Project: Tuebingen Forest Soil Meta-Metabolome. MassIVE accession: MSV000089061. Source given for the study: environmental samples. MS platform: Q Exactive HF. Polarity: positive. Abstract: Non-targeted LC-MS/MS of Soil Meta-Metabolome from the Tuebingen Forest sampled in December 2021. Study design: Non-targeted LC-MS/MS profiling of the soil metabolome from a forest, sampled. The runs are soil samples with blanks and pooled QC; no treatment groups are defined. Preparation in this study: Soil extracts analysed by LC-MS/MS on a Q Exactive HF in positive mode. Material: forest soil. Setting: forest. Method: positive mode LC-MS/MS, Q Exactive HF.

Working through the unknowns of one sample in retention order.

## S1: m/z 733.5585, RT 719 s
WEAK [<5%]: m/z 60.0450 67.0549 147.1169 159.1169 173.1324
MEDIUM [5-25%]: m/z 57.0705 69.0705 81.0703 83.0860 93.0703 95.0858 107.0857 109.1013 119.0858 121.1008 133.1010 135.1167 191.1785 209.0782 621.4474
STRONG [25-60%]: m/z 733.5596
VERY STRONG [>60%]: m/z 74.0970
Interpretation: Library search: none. No confident formula. By mass alone: 119.0858 C9H11+, 109.1013 C8H13+, 107.0857 C8H11+, 95.0858 C7H11+, 93.0703 C7H9+, 83.0860 C6H11+, 81.0703 C6H9+.

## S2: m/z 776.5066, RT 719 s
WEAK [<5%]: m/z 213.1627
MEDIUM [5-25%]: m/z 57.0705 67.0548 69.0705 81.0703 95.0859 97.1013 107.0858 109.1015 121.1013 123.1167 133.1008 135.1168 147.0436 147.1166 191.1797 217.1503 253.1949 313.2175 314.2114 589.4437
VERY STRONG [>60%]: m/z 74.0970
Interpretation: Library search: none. No confident formula. By mass alone: 109.1015 C8H13+, 107.0858 C8H11+, 97.1013 C7H13+, 95.0859 C7H11+, 81.0703 C6H9+.

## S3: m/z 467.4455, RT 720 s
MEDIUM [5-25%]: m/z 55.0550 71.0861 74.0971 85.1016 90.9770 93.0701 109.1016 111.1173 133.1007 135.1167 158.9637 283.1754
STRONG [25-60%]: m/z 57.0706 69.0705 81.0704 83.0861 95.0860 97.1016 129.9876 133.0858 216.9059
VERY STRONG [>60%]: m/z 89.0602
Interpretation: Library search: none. No confident formula. By mass alone: 111.1173 C8H15+, 109.1016 C8H13+, 97.1016 C7H13+, 95.0860 C7H11+, 93.0701 C7H9+, 89.0602 C4H9O2+, 85.1016 C6H13+. Commonly read as 89.0602 (polyethylene glycol unit), though other structures fit.

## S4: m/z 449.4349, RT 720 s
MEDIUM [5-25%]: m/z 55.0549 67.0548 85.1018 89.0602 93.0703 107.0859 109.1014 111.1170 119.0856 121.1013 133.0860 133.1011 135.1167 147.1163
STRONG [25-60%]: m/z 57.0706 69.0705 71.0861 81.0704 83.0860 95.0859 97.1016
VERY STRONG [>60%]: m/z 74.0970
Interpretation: Best ion formula, uncertain: C30H57O2+. Estimated probability 0.56.
Annotated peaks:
- m/z 55.0549 C4H7+
- m/z 57.0706 C4H9+
- m/z 67.0548 C5H7+
- m/z 69.0705 C5H9+
- m/z 71.0861 C5H11+
- m/z 81.0704 C6H9+
- m/z 83.0860 C6H11+
- m/z 85.1018 C6H13+
- m/z 93.0703 C7H9+
- m/z 95.0859 C7H11+
- m/z 97.1016 C7H13+
- m/z 107.0859 C8H11+
- m/z 109.1014 C8H13+
- m/z 111.1170 C8H15+
- m/z 119.0856 C9H11+

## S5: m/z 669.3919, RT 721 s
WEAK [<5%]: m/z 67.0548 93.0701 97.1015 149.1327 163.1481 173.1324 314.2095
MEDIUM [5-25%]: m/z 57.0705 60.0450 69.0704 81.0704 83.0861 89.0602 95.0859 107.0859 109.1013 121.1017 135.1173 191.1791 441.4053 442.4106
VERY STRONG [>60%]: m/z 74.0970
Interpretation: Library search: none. No confident formula. By mass alone: 109.1013 C8H13+, 107.0859 C8H11+, 95.0859 C7H11+, 89.0602 C4H9O2+, 81.0704 C6H9+.

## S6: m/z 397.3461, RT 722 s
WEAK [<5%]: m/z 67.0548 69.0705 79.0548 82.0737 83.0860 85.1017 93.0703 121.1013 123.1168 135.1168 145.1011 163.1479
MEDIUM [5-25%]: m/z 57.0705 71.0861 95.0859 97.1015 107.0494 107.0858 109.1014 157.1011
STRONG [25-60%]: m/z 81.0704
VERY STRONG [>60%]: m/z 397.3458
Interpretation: C28H45O+; most likely C28H44O as [M+H]+. No structure assigned. Class: Steroids and steroid derivatives. Estimated probability 0.75.
Possible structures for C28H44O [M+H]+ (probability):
- 0.10 campesta-3,5-dien-7-one, CC(C)C(C)CCC(C)C1CCC2C3C(=O)C=C4C=CCCC4(C)C3CCC12C
- 0.90 not listed
Annotated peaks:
- m/z 57.0705 C4H9+
- m/z 67.0548 C5H7+
- m/z 69.0705 C5H9+
- m/z 71.0861 C5H11+
- m/z 79.0548 C6H7+
- m/z 81.0704 C6H9+
- m/z 83.0860 C6H11+
- m/z 85.1017 C6H13+
- m/z 93.0703 C7H9+
- m/z 95.0859 C7H11+
- m/z 97.1015 C7H13+
- m/z 107.0494 C7H7O+
- m/z 107.0858 C8H11+
- m/z 109.1014 C8H13+
- m/z 157.1011 C12H13+
- m/z 163.1479 C12H19+
- m/z 397.3458 C28H45O+ (precursor)

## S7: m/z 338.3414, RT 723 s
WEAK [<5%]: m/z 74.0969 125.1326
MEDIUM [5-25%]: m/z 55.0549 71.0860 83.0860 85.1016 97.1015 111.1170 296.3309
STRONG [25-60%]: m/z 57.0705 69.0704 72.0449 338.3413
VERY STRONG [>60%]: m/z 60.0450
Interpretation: C22H44NO+; most likely C22H43NO as [M+H]+. No structure assigned. Estimated probability 0.90.
Possible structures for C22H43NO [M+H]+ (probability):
- 0.28 N-[(E,7R,11R)-3,7,11,15-tetramethylhexadec-2-enyl]acetamide, CC(=O)NCC=C(C)CCCC(C)CCCC(C)CCCC(C)C
- 0.08 CCCCCCCCC=CCCCCCCCCCCNC(C)=O (in silico)
- 0.64 not listed
Annotated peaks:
- m/z 55.0549 C4H7+
- m/z 57.0705 C4H9+
- m/z 60.0450 C2H6NO+
- m/z 69.0704 C5H9+
- m/z 71.0860 C5H11+
- m/z 72.0449 C3H6NO+
- m/z 83.0860 C6H11+
- m/z 85.1016 C6H13+
- m/z 97.1015 C7H13+
- m/z 111.1170 C8H15+
- m/z 125.1326 C9H17+
- m/z 296.3309 C20H42N+ (loss of C2H2O)
- m/z 338.3413 C22H44NO+ (precursor)

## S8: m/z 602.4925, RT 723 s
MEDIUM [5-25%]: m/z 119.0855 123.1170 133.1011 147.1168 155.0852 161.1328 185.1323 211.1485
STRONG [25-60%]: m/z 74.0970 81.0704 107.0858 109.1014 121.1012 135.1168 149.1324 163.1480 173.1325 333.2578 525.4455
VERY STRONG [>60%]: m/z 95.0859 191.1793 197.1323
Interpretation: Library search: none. Tentative formulas, best first: C41H64NO2+ (90% of fragment height). Assuming C41H64NO2+: peaks explained: 525.4455 C39H57+, 333.2578 C25H33+, 211.1485 C16H19+, 197.1323 C15H17+, 191.1793 C14H23+, 185.1323 C14H17+, 163.1480 C12H19+, 161.1328 C12H17+, 155.0852 C12H11+, 149.1324 C11H17+, 119.0855 C9H11+, 109.1014 C8H13+, 107.0858 C8H11+, 95.0859 C7H11+, 81.0704 C6H9+.

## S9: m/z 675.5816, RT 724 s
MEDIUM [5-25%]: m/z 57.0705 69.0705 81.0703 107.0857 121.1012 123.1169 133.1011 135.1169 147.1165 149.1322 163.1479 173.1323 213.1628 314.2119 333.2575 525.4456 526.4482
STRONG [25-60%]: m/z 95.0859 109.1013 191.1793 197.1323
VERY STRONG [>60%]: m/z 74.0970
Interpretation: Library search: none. No confident formula. By mass alone: 163.1479 C12H19+, 149.1322 C11H17+, 109.1013 C8H13+, 107.0857 C8H11+, 95.0859 C7H11+, 81.0703 C6H9+.

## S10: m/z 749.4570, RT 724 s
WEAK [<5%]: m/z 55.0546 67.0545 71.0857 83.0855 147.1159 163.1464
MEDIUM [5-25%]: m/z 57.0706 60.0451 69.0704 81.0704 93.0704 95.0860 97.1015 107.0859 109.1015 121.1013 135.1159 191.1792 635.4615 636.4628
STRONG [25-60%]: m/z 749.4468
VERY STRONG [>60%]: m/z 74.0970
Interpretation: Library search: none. No confident formula. By mass alone: 109.1015 C8H13+, 107.0859 C8H11+, 97.1015 C7H13+, 95.0860 C7H11+.

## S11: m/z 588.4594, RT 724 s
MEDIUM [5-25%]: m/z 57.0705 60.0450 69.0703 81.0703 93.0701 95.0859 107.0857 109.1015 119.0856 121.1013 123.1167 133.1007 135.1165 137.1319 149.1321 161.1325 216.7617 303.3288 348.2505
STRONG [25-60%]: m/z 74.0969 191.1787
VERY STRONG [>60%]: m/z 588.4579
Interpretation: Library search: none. No confident formula. By mass alone: 161.1325 C12H17+, 149.1321 C11H17+, 119.0856 C9H11+, 109.1015 C8H13+, 107.0857 C8H11+, 95.0859 C7H11+, 93.0701 C7H9+, 81.0703 C6H9+, 74.0969 C4H12N+, 69.0703 C5H9+.

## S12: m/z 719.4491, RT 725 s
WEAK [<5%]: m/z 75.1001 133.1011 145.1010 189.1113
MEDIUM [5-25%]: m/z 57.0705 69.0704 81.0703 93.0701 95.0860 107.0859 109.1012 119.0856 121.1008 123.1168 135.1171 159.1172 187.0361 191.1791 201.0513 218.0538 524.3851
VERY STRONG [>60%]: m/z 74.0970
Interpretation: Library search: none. No confident formula. By mass alone: 119.0856 C9H11+, 109.1012 C8H13+, 107.0859 C8H11+, 95.0860 C7H11+, 93.0701 C7H9+, 81.0703 C6H9+.

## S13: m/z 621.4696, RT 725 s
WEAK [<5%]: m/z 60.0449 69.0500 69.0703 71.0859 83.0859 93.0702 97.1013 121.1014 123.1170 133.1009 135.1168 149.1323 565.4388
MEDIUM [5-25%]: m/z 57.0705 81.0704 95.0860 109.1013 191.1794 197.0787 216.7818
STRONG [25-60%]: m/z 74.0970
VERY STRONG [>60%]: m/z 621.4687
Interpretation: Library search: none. No confident formula. By mass alone: 149.1323 C11H17+, 109.1013 C8H13+, 97.1013 C7H13+, 95.0860 C7H11+, 93.0702 C7H9+, 83.0859 C6H11+, 71.0859 C5H11+, 69.0703 C5H9+.

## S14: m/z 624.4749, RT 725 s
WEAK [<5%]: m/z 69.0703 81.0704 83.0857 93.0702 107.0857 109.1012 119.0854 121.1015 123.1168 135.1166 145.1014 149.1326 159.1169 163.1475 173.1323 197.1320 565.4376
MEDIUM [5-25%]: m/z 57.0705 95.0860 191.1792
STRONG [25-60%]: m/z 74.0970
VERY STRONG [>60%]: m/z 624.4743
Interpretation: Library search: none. No confident formula. By mass alone: 149.1326 C11H17+, 119.0854 C9H11+, 109.1012 C8H13+, 107.0857 C8H11+, 95.0860 C7H11+, 93.0702 C7H9+, 83.0857 C6H11+, 69.0703 C5H9+.

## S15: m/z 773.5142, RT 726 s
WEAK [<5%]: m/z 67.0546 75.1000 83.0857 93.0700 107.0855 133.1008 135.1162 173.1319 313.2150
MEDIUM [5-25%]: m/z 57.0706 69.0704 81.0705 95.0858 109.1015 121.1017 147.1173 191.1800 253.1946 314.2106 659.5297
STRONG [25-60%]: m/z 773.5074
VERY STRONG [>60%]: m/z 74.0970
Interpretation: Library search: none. No confident formula. By mass alone: 109.1015 C8H13+, 95.0858 C7H11+, 69.0704 C5H9+.

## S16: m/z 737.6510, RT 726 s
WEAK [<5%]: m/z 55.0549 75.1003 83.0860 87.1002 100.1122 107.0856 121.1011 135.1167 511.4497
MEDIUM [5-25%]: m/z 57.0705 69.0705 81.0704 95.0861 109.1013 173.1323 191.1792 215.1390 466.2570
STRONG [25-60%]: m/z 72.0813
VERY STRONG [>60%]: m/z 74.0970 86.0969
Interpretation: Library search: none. No confident formula. By mass alone: 109.1013 C8H13+, 86.0969 C5H12N+. Commonly read as 86.0969 (leucine or isoleucine immonium), though other structures fit.

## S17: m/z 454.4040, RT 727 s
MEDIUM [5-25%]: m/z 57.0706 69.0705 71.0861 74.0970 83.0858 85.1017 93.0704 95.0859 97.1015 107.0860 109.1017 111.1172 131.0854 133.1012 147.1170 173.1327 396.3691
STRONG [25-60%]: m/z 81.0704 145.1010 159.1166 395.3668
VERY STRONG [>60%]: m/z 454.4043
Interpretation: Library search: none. Tentative formulas, best first: C31H52NO+ (72% of fragment height). The first would be C31H51NO as [M+H]+. Assuming C31H52NO+: fragment formulas: 395.3668 C29H47+, 111.1172 C8H15+, 109.1017 C8H13+, 107.0860 C8H11+, 97.1015 C7H13+, 95.0859 C7H11+, 93.0704 C7H9+, 85.1017 C6H13+, 83.0858 C6H11+, 81.0704 C6H9+, 74.0970 C4H12N+, 71.0861 C5H11+, 69.0705 C5H9+, 57.0706 C4H9+.

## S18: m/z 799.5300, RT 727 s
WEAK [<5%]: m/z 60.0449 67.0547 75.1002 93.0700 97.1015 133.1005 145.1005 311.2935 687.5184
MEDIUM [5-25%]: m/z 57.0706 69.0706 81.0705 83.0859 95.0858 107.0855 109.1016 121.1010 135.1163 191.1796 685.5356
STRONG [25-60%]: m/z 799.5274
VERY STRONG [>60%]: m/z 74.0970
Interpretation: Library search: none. No confident formula. By mass alone: 109.1016 C8H13+, 107.0855 C8H11+, 95.0858 C7H11+, 83.0859 C6H11+.

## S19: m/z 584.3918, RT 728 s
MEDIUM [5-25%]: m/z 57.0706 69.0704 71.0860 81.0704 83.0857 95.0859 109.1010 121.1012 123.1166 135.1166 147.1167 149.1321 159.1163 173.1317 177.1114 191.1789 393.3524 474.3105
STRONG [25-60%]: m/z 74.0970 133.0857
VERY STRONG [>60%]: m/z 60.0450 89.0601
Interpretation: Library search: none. No confident formula. By mass alone: 149.1321 C11H17+, 109.1010 C8H13+, 95.0859 C7H11+, 89.0601 C4H9O2+, 83.0857 C6H11+, 81.0704 C6H9+, 71.0860 C5H11+. Commonly read as 89.0601 (polyethylene glycol unit), though other structures fit.

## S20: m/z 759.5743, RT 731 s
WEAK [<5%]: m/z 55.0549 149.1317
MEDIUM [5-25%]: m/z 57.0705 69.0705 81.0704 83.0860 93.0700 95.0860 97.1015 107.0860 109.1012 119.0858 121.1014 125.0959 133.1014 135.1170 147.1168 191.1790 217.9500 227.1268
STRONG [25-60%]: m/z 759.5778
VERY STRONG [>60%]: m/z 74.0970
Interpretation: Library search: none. No confident formula. By mass alone: 125.0959 C8H13O+, 119.0858 C9H11+, 109.1012 C8H13+, 107.0860 C8H11+, 97.1015 C7H13+, 95.0860 C7H11+, 93.0700 C7H9+, 83.0860 C6H11+, 81.0704 C6H9+.

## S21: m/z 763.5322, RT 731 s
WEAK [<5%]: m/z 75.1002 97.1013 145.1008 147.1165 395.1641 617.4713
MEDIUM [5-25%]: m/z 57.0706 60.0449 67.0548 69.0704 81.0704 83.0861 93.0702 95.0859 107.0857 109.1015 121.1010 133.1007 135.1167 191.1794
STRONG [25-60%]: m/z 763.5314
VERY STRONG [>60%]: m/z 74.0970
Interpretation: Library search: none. No confident formula. By mass alone: 109.1015 C8H13+, 107.0857 C8H11+, 95.0859 C7H11+, 93.0702 C7H9+, 60.0449 C2H6NO+.

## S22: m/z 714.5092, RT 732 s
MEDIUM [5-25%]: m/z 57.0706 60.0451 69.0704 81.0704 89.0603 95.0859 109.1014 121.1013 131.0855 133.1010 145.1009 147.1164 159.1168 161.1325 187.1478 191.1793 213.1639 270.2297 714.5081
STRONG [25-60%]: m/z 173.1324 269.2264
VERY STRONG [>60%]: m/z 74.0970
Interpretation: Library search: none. No confident formula. By mass alone: 161.1325 C12H17+, 109.1014 C8H13+, 95.0859 C7H11+.
